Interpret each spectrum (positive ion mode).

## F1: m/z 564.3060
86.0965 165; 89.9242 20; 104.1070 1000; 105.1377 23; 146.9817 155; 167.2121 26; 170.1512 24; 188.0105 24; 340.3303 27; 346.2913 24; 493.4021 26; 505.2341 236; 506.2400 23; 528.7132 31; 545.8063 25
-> Tentatively the lipid LPC 20:5 (C28H48NO7P, [M+Na]+). Estimated probability 0.66. Retention 345 s.
Peaks: 505.2341 C25H39NaO7P+ (loss of C3H9N) | 146.9817 C2H5NaO4P+ | 104.1070 C5H14NO+ | 86.0965 C5H12N+

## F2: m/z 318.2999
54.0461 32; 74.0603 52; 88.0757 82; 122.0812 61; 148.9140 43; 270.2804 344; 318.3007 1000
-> Composition C18H40NO3+; not identified further. Retention 343 s.

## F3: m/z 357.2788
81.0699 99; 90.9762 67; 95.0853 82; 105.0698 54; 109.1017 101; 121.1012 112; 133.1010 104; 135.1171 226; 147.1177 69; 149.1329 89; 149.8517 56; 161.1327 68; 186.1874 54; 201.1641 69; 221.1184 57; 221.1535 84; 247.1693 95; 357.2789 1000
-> [M+H-2H2O]+ of C24H40O4; a weak lead is Deoxycholic acid, CC(CCC(=O)O)C1CCC2C3CCC4CC(O)CCC4(C)C3CC(O)C12C or something close to it. Estimated probability 0.61. Retention 344 s.
Ranked candidates: CC(CCC(=O)O)C1CCC2C3CCC4CC(O)CCC4(C)C3C(O)CC12C as [M+H-2H2O]+ 5% | CC(CCC(=O)O)C1CCC2C3C(O)CC4C=CCCC4(C)C3CCC12C as [M+H-H2O]+ 4% | Deoxycholic acid, CC(CCC(=O)O)C1CCC2C3CCC4CC(O)CCC4(C)C3CC(O)C12C as [M+H-2H2O]+ 4% | CC(CCC(=O)O)C1CCC2C3CCC4CC=CCC4(C)C3CC(O)C12C as [M+H-H2O]+ (in silico) 3% | other 84%
Peaks: 357.2789 C24H37O2+ precursor | 247.1693 C16H23O2+ | 221.1535 C14H21O2+ | 201.1641 C15H21+ | 161.1327 C12H17+ | 149.1329 C11H17+ | 147.1177 C11H15+ | 135.1171 C10H15+ | 133.1010 C10H13+ | 121.1012 C9H13+ | 109.1017 C8H13+ | 105.0698 C8H9+ | 95.0853 C7H11+ | 81.0699 C6H9+

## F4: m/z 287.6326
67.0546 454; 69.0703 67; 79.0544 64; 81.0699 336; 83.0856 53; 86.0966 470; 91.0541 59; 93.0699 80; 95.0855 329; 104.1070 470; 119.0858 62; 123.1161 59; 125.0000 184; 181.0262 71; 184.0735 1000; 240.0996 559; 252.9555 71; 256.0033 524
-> Fragments with one fitting formula: 86.0966 C5H12N+, 83.0856 C6H11+, 81.0699 C6H9+, 79.0544 C6H7+, 69.0703 C5H9+, 67.0546 C5H7+. Retention 361 s.

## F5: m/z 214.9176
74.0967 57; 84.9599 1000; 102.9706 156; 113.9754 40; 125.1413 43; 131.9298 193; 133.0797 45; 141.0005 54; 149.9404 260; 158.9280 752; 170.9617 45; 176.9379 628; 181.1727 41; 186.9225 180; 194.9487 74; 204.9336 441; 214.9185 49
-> Likely inorganic or metal-containing ion. Estimated probability 0.80. Retention 340 s.

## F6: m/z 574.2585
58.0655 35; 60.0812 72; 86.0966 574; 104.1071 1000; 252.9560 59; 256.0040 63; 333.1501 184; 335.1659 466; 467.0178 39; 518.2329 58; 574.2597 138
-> Fragments with one fitting formula: 104.1071 C5H14NO+, 86.0966 C5H12N+, 60.0812 C3H10N+. Often a marker: 104.1071 (choline), 86.0966 (leucine or isoleucine immonium); isomers are possible. Retention 361 s.

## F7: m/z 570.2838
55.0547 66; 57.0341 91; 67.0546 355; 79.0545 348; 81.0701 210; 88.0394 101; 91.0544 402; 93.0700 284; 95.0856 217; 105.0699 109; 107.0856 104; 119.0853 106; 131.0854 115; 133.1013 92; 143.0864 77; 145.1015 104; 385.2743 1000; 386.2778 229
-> Likely the lipid LPS 22:6 (C28H44NO9P, [M+H]+). Estimated probability 0.87. Retention 355 s.
Peaks: 385.2743 C25H37O3+ | 145.1015 C11H13+ | 143.0864 C11H11+ | 133.1013 C10H13+ | 131.0854 C10H11+ | 119.0853 C9H11+ | 107.0856 C8H11+ | 105.0699 C8H9+ | 95.0856 C7H11+ | 93.0700 C7H9+ | 91.0544 C7H7+ | 88.0394 C3H6NO2+ | 81.0701 C6H9+ | 79.0545 C6H7+ | 67.0546 C5H7+ | 57.0341 C3H5O+ | 55.0547 C4H7+

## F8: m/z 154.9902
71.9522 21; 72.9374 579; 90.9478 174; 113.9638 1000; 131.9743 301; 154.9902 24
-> Likely inorganic or metal-containing ion. Estimated probability 0.80. Retention 331 s.

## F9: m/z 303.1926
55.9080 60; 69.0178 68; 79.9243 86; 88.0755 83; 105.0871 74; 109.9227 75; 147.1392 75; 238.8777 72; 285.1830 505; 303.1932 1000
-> Best ion formula, uncertain: C17H28NaO3+. This scan alone may not settle the call. Retention 347 s.

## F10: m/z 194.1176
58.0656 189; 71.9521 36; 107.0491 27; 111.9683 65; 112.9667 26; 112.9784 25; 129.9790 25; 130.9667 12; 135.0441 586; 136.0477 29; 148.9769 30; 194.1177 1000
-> Composition C11H16NO2+; not identified further. This scan alone may not settle the call. Estimated probability 0.97. Retention 349 s.
Ranked candidates for C11H16NO2 [M]+: (4-carboxyphenyl)methyl-trimethylazanium, C[N+](C)(C)Cc1ccc(C(=O)O)cc1 47% | other 53%
Peaks: 194.1177 C11H16NO2+ precursor | 135.0441 C8H7O2+ (loss of C3H9N) | 107.0491 C7H7O+ (loss of C4H9NO) | 58.0656 C3H8N+

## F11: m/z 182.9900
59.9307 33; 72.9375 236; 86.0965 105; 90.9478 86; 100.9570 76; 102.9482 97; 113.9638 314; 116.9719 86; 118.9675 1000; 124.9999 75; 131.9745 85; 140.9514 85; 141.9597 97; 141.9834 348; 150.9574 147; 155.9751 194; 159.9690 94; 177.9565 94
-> Likely inorganic or metal-containing ion. Estimated probability 0.80. Retention 350 s.

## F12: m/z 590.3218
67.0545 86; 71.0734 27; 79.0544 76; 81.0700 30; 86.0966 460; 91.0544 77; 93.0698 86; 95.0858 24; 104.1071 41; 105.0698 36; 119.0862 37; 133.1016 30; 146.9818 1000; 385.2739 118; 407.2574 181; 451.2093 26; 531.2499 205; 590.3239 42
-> Tentatively the lipid LPC 22:6 (C30H50NO7P, [M+Na]+). Estimated probability 0.60. Retention 358 s.
Peaks: 590.3239 C30H50NNaO7P+ precursor | 531.2499 C27H41NaO7P+ (loss of C3H9N) | 385.2739 C25H37O3+ | 146.9818 C2H5NaO4P+ | 104.1071 C5H14NO+ | 93.0698 C7H9+ | 91.0544 C7H7+ | 86.0966 C5H12N+ | 79.0544 C6H7+ | 67.0545 C5H7+

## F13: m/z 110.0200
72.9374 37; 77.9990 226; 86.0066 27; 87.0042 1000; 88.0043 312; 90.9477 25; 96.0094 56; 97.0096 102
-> Reads as magnesium adduct ion (MgC2H4N3O+). This scan alone may not settle the call. Estimated probability 0.89. Retention 347 s.

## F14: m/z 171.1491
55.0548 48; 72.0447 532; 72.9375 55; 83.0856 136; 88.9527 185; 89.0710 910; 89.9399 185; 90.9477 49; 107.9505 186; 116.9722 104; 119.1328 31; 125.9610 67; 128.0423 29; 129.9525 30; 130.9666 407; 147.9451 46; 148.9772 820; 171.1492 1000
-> Tentatively 3-Cyclohexyl-1,1-dimethylurea, CN(C)C(=O)NC1CCCCC1 (C9H18N2O, [M+H]+). Retention 360 s.

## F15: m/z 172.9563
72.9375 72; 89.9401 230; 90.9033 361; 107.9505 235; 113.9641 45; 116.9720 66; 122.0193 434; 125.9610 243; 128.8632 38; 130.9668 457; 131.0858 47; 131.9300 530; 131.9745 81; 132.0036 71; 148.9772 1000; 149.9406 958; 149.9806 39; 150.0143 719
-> Likely inorganic or metal-containing ion. Estimated probability 0.80. Retention 347 s.

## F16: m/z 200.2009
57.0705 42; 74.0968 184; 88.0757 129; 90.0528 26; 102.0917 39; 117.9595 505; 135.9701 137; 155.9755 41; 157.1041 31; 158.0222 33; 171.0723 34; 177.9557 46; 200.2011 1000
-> Likely formula C12H25NO ([M+H]+, ion C12H26NO+). Retention 358 s.

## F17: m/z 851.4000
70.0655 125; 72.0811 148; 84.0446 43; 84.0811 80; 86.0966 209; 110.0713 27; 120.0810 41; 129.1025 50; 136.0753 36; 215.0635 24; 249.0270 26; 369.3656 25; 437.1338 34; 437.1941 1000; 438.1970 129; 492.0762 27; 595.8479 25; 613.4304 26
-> Fragments with one fitting formula: 129.1025 C6H13N2O+, 86.0966 C5H12N+, 84.0811 C5H10N+, 72.0811 C4H10N+, 70.0655 C4H8N+. Often a marker: 86.0966 (leucine or isoleucine immonium); isomers are possible. Retention 334 s.

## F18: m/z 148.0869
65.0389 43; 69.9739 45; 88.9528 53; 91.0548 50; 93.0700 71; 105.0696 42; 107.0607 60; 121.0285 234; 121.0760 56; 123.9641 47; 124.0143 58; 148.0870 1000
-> Likely formula C8H9N3 ([M+H]+, ion C8H10N3+). Retention 359 s.

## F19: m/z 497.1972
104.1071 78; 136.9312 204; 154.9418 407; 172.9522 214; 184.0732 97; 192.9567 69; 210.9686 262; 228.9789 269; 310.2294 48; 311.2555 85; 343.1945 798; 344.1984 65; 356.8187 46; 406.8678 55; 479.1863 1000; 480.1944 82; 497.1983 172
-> Precursor loses H2O to 479.1863. Fragments with one fitting formula: 104.1071 C5H14NO+. Retention 360 s.

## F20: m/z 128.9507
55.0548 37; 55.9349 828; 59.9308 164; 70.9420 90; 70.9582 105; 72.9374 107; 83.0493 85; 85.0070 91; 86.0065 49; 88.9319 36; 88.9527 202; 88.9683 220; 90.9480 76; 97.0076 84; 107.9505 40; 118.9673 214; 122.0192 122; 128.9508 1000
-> Likely inorganic or metal-containing ion. Estimated probability 0.80. Retention 332 s.

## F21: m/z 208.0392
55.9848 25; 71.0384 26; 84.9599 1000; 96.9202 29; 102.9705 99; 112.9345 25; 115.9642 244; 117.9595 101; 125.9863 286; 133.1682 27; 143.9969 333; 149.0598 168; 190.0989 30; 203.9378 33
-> Reads as calcium adduct ion (CaC7H10N3O2+). Estimated probability 0.80. Retention 340 s.

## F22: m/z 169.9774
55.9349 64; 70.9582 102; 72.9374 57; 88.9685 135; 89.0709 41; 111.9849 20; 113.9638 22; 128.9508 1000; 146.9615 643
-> Likely inorganic or metal-containing ion. Estimated probability 0.80. Retention 338 s.

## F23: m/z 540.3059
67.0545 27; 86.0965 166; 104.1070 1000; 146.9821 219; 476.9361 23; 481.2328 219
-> Likely formula C26H48NO7P ([M+Na]+, ion C26H48NNaO7P+). Estimated probability 0.97. Retention 343 s.
Peaks: 481.2328 C23H39NaO7P+ (loss of C3H9N) | 146.9821 C2H5NaO4P+ | 104.1070 C5H14NO+ | 86.0965 C5H12N+

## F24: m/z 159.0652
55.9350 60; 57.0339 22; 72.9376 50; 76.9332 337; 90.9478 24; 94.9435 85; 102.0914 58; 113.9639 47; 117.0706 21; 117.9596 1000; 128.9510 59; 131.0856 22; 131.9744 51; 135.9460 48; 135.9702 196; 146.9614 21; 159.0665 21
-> Best ion formula, uncertain: C7H11O4+. This scan alone may not settle the call. Much of the strong signal is not assigned to this ion. Retention 337 s.

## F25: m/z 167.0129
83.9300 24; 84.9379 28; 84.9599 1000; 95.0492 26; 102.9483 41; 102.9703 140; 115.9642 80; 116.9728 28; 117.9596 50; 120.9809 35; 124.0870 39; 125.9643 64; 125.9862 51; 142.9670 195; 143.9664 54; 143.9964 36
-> Likely inorganic or metal-containing ion. Estimated probability 0.80. Retention 350 s.

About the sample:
Source: Mus musculus
Mass spectrometer: Q Exactive
Preparation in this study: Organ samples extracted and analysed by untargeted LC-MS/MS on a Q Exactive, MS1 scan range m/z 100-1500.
Material: lung
Sex: female
Dataset: ABX 3D Mouse Plates 22-28
